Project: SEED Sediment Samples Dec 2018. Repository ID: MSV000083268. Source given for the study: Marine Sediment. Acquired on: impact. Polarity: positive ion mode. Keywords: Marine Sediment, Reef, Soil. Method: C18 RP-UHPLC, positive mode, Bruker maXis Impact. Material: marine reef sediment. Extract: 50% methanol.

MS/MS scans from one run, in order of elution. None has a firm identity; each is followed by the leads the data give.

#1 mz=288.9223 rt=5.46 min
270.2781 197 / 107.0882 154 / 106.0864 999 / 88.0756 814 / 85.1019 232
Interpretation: No confident formula. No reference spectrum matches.

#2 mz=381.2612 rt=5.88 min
381.2611 999 [C20H38NaO5+ precursor] / 321.2394 11 / 319.2257 9 / 174.0819 19 / 173.0789 82 [C6H14NaO4+] / 172.0654 18 / 171.0626 354 [C6H12NaO4+] / 127.0346 8
Interpretation: Best ion formula, uncertain: C20H38NaO5+.

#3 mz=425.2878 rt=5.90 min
425.2867 999 [C22H42NaO6+ precursor] / 321.2396 15 / 217.1049 80 [C8H18NaO5+] / 216.0916 55 / 215.0883 624 [C8H16NaO5+] / 173.0778 23 / 171.0635 37 [C6H12NaO4+] / 129.0499 20
Interpretation: Likely formula C22H42O6 ([M+Na]+, ion C22H42NaO6+).

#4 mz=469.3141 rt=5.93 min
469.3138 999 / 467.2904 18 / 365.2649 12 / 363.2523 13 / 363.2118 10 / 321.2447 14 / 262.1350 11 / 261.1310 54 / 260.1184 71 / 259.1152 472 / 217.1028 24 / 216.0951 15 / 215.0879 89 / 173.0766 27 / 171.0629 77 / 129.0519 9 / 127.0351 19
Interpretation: Tentative formulas, best first: C24H46NaO7+ 0.28. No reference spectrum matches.

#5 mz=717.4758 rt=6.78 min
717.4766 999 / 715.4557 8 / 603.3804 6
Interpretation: Best ion formula, uncertain: C44H66N2O4P+. A better scan would help confirm this.

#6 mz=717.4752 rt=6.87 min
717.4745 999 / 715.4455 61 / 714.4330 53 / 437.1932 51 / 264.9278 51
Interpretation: Best ion formula, uncertain: C44H66N2O4P+. A better scan would help confirm this.

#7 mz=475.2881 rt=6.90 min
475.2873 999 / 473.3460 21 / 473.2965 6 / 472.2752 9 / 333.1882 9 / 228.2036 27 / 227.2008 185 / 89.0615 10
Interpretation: Tentative formulas, best first: C28H43O4S+ 0.33. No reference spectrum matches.

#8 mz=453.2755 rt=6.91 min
453.2747 999 [C27H37N2O4+ precursor] / 240.1178 14 / 228.2038 48 / 227.2002 226 [C14H27O2+] / 174.0757 15 [C7H12NO4+] / 133.0857 20 / 89.0604 18
Interpretation: Tentatively Repaglinide, CCOc1cc(CC(=O)NC(CC(C)C)c2ccccc2N2CCCCC2)ccc1C(=O)O (C27H36N2O4, [M+H]+). A better scan would help confirm this.
Chance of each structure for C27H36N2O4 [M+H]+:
  Repaglinide, CCOc1cc(CC(=O)NC(CC(C)C)c2ccccc2N2CCCCC2)ccc1C(=O)O: 56%
  something else: 44%

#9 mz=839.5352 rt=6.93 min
839.5341 999 [C40H80NaO16+ precursor] / 708.4628 13 / 707.4561 43 [C34H68NaO13+] / 663.4241 8 / 228.2017 7
Interpretation: Tentatively CCCCCCCCCCCC(=O)OCCOCCOCCOCCOCCOCCOCCOCCOCCOCCOCCOCCOCCOCCO or a related isomer (C40H80O16, [M+Na]+).

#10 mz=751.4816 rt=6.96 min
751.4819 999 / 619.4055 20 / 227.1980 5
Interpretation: Best ion formula, uncertain: C36H72NaO14+. A better scan would help confirm this.

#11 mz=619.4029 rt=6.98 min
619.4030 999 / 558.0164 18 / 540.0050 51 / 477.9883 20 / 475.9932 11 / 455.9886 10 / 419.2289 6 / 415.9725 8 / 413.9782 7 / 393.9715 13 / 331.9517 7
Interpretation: Best ion formula, uncertain: C30H60NaO11+.

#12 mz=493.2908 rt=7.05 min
493.2908 280 [C22H47NaO8P+ precursor] / 382.1681 23 / 381.1659 140 [C14H31NaO8P+] / 364.1940 35 / 363.1909 274 [C15H33NaO6P+] / 265.0785 25 / 252.0688 98 / 251.0648 999 [C7H17NaO6P+] / 171.0997 319 [C7H16NaO3+] / 160.9976 40 / 153.0879 49 [C7H14NaO2+] / 120.9655 114
Interpretation: Likely formula C22H47O8P ([M+Na]+, ion C22H47NaO8P+).

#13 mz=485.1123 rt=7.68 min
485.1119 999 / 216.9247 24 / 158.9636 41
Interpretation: The ion is C23H21F3N2NaO3S+. Another ion of the same compound would help confirm this.

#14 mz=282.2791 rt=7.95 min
282.2786 398 [C18H36NO+ precursor] / 247.2417 260 [C18H31+ (loss of H2O + NH3)] / 240.2691 312 [C16H34N+ (loss of C2H2O)] / 149.1326 466 [C11H17+] / 135.1165 562 [C10H15+] / 128.1060 250 [C7H14NO+] / 125.0966 337 [C8H13O+] / 121.1012 544 [C9H13+] / 114.0906 488 [C6H12NO+] / 111.0798 470 [C7H11O+] / 109.1006 261 [C8H13+] / 107.0852 510 [C8H11+] / 100.0761 604 [C5H10NO+] / 97.1009 834 [C7H13+] / 97.0642 628 [C6H9O+] / 95.0850 585 [C7H11+] / 93.0692 420 [C7H9+] / 86.0595 315 [C4H8NO+] / 83.0853 999 [C6H11+] / 81.0692 350 [C6H9+] / 79.0541 248 [C6H7+] / 69.0696 484 [C5H9+]
Interpretation: A weak lead: FA 18:1 amide, C18H35NO, [M+H]+.

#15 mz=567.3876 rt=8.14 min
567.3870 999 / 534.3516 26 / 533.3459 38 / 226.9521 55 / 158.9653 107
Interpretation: Best ion formula, uncertain: C30H56NaO8+. A better scan would help confirm this.

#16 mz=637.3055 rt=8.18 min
637.3043 309 [C33H51O8P2+ precursor] / 583.2483 73 / 582.2474 324 / 581.2428 999 [C29H43O8P2+ (loss of C4H8)] / 526.1827 115 / 525.1805 383 [C25H35O8P2+] / 469.1182 76 [C21H27O8P2+] / 394.0904 63 / 393.0864 339 [C15H23O8P2+] / 338.0286 29 / 337.0237 307 [C11H15O8P2+] / 239.0465 50 [C11H12O4P+] / 226.9517 26 / 147.1156 73
Interpretation: Best ion formula, uncertain: C33H51O8P2+.
Chance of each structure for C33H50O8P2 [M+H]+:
  CC(C)(C)c1ccc(OP2(=O)OCC3(CO2)COP(=O)(Oc2ccc(C(C)(C)C)cc2C(C)(C)C)OC3)c(C(C)(C)C)c1: 47%
  something else: 53%

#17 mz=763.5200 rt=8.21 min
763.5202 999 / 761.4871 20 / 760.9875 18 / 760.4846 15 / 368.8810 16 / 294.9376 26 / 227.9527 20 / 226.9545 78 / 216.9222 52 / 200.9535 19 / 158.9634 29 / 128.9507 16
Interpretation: Best ion formula, uncertain: C38H76NaO13+. A better scan would help confirm this.

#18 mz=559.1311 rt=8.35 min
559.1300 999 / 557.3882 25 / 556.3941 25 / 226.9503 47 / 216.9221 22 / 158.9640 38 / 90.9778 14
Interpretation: Likely siloxane background ion. A better scan would help confirm this.

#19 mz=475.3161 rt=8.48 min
475.3143 162 [C23H49NaO6P+ precursor] / 364.1912 99 / 363.1893 222 [C15H33NaO6P+] / 252.0676 80 / 251.0645 999 [C7H17NaO6P+] / 200.9504 50 / 171.0998 346 [C7H16NaO3+] / 153.0873 80 / 134.9809 31 / 120.9669 135
Interpretation: Likely formula C23H49O6P ([M+Na]+, ion C23H49NaO6P+). Class: Organic phosphoric acids and derivatives.

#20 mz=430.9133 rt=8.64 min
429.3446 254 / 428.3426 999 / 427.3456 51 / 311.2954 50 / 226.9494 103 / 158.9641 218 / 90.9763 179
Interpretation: Likely inorganic or metal-containing ion.

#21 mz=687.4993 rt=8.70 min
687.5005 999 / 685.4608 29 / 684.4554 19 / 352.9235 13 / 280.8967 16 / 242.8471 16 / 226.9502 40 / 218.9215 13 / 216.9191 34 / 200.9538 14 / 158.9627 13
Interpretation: Likely inorganic or metal-containing ion.

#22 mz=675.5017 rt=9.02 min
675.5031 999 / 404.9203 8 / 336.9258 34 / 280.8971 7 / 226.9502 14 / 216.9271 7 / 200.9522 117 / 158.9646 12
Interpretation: Likely inorganic or metal-containing ion.
